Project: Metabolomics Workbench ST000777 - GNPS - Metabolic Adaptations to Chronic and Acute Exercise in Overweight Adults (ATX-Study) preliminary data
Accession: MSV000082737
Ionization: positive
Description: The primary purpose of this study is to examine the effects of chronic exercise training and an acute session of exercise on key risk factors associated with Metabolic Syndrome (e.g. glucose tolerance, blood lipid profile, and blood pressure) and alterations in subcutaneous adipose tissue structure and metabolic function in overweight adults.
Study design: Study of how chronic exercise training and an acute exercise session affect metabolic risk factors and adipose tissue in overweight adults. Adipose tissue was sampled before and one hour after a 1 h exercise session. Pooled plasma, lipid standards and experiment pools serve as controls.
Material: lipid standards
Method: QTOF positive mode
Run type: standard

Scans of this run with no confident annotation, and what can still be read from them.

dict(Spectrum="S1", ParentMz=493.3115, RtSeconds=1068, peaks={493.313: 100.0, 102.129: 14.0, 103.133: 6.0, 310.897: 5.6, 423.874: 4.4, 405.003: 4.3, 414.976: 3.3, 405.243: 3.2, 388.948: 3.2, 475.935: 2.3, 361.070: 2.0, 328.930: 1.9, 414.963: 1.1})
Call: Ion formula probably C26H46NaO7+. This ion alone may not settle the call.

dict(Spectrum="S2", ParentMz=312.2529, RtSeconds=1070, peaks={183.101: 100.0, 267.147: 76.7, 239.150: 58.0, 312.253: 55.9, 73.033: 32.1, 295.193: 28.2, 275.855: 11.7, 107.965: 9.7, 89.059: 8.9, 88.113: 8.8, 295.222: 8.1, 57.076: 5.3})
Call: [M+NH4]+ of C18H30O3; a weak lead is NP-40, CC(C)(C)CC(C)(C)c1ccc(OCCOCCO)cc1 or something close to it.

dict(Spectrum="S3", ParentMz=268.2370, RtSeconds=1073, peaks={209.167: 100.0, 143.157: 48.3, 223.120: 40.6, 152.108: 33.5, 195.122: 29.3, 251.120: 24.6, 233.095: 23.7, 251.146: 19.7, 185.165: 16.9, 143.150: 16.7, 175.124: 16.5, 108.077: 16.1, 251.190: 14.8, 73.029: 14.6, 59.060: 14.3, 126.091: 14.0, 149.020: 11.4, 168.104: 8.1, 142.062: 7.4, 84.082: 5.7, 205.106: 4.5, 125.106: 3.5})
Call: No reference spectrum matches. Formula: undetermined. By mass alone: 59.060 C2H7N2+.

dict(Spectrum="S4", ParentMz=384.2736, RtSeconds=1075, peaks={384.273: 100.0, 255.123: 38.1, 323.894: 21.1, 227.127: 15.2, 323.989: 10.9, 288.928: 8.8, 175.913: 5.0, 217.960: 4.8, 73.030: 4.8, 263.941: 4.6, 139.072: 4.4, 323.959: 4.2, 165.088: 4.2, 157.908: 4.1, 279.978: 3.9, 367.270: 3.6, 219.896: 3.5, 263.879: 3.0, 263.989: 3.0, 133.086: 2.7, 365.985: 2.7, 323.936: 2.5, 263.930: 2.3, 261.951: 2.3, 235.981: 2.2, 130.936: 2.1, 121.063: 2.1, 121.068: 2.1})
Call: Ion formula probably C21H38NO5+. A better scan would help confirm this.

dict(Spectrum="S5", ParentMz=472.3249, RtSeconds=1077, peaks={472.327: (100.0, "C25H46NO7+ precursor"), 315.183: (10.9, "C16H27O6+"), 427.308: (10.1, "C24H43O6+ (CH3NO lost)"), 455.305: 6.0, 121.067: 2.1, 351.919: 2.1, 289.953: 1.4, 133.083: 1.3, 165.082: 1.1, 89.060: 1.1, 307.923: 1.0, 277.222: 0.9, 165.094: 0.7})
Call: Ion formula probably C25H46NO7+. A better scan would help confirm this. (p = 0.72).
Ranked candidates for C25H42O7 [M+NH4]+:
- 0.12 CC(C)(C)CC(C)(C)c1ccc(OCCOCCOCCOCCOCCOC=O)cc1 (in silico)
- 0.88 not listed

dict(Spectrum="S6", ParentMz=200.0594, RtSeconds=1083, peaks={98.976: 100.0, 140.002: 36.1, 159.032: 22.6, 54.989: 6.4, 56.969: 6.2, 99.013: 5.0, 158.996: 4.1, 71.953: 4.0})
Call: Probably not a sample metabolite as such: calcium adduct ion, CaC7H14NO3+. (p = 0.58)

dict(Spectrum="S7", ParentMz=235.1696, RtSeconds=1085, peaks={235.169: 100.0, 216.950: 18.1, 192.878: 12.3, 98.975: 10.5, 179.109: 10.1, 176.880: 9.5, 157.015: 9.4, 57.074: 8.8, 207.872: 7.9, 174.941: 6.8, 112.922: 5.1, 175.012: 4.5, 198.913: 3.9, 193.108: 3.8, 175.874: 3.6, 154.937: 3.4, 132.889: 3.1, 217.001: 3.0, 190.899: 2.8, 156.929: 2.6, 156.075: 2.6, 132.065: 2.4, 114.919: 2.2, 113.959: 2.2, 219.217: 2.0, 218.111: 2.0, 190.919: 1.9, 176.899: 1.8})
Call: Ion formula probably C15H23O2+. A better scan would help confirm this.

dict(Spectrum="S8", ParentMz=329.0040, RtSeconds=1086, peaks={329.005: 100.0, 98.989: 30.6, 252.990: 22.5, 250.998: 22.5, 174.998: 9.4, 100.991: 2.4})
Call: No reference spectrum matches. Candidate ion formulas, none certain: C12H7F2N2O5S+, score 0.51. Top candidate: [M+H]+ of C12H6F2N2O5S.

dict(Spectrum="S9", ParentMz=400.3055, RtSeconds=1087, peaks={383.281: (100.0, "C22H39O5+ (NH3 lost)"), 271.155: (87.9, "C14H23O5+"), 339.971: 77.7, 400.307: (56.2, "C22H42NO5+ precursor"), 88.113: 34.4, 257.968: 22.6, 355.213: 21.8, 338.968: 15.5, 256.962: 11.8, 121.063: 10.0, 165.091: (9.0, "C10H13O2+"), 133.085: 7.7, 327.209: 7.6, 260.926: 5.1, 216.979: 4.7, 74.096: 4.5, 73.033: 4.5, 98.981: 4.2, 340.149: 3.9, 219.921: 3.1})
Call: Ion formula C22H42NO5+; adduct and structure open. A better scan would help confirm this. (p = 0.91)

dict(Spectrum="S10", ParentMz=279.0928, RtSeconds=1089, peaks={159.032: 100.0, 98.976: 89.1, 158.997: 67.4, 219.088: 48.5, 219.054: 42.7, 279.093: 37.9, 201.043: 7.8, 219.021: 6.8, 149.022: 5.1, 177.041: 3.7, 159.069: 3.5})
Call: Likely metal adduct ion. (p = 0.62)

dict(Spectrum="S11", ParentMz=143.1531, RtSeconds=1090, peaks={143.154: (100.0, "C8H19N2+ precursor"), 101.107: (18.4, "C5H13N2+ (C3H6 lost)"), 59.062: (14.7, "C2H7N2+ (C6H12 lost)"), 84.080: (4.1, "C5H10N+ (C3H9N lost)"), 82.998: 2.7})
Call: C8H19N2+; most likely C8H18N2 as [M+H]+. No structure assigned. Class: Organonitrogen compounds. (p = 0.86).
Ranked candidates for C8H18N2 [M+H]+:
- 0.06 N,N'-di(propan-2-yl)ethene-1,2-diamine, CC(C)NC=CNC(C)C
- 0.06 N,N'-di(propan-2-yl)ethanimidamide, CC(=NC(C)C)NC(C)C
- 0.88 not listed

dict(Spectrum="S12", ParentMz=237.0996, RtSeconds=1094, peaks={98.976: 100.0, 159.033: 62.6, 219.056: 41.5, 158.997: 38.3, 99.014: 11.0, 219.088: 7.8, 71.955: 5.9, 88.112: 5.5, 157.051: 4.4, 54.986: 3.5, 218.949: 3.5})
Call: Likely metal adduct ion. (p = 0.64)

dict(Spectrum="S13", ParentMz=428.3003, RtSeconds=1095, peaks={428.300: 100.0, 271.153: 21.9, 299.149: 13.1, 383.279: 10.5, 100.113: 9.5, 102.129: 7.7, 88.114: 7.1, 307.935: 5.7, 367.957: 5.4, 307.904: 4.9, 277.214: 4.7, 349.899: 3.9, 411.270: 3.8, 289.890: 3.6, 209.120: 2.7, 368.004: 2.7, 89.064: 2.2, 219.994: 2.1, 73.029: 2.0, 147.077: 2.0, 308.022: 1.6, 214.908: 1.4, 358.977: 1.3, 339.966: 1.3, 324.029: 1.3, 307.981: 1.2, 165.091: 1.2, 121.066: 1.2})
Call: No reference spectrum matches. Formula: undetermined. Precursor loses CH3NO to 383.279. By mass alone: 100.113 C6H14N+, 73.029 C3H5O2+.

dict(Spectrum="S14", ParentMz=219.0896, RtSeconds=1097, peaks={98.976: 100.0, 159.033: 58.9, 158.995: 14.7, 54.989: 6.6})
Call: Likely metal adduct ion. (p = 0.71)

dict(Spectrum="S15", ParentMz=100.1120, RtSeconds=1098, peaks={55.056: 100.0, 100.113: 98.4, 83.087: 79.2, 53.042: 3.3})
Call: Ion formula C6H14N+; adduct and structure open.

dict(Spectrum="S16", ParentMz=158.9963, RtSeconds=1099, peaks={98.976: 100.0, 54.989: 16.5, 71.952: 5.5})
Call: Likely inorganic or metal-containing ion. (p = 0.80)

dict(Spectrum="S17", ParentMz=356.2785, RtSeconds=1102, peaks={227.128: (100.0, "C12H19O4+"), 356.283: (88.1, "C20H38NO4+ precursor"), 283.182: 43.8, 311.170: 26.0, 165.090: (16.4, "C10H13O2+"), 339.205: 14.5, 133.094: 11.3, 295.917: 10.1, 339.240: 9.1, 121.063: 8.7, 73.029: (8.0, "C3H5O2+"), 121.077: 6.5, 88.112: (5.5, "C5H14N+")})
Call: Ion formula probably C20H38NO4+. (p = 0.89)

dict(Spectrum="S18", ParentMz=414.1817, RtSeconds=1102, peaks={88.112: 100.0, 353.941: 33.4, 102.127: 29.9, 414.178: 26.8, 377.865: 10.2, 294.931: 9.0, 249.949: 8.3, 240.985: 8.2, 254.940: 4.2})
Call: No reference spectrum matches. Formula: undetermined. By mass alone: 102.127 C6H16N+, 88.112 C5H14N+.

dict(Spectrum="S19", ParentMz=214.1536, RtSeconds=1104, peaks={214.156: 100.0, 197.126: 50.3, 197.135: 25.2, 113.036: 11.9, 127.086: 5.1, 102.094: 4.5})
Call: Ion formula probably C10H20N3O2+. A better scan would help confirm this.

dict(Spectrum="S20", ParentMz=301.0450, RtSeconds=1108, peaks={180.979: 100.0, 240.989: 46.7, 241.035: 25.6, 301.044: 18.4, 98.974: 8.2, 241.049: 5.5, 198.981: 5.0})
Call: Likely inorganic or metal-containing ion. A better scan would help confirm this. (p = 0.66)

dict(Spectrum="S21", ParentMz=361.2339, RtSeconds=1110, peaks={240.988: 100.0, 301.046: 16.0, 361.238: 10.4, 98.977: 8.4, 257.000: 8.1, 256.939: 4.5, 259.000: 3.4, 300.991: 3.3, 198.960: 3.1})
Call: Ion formula probably C20H34NaO4+. This ion alone may not settle the call. Some main peaks are unassigned, so the spectrum may be mixed.
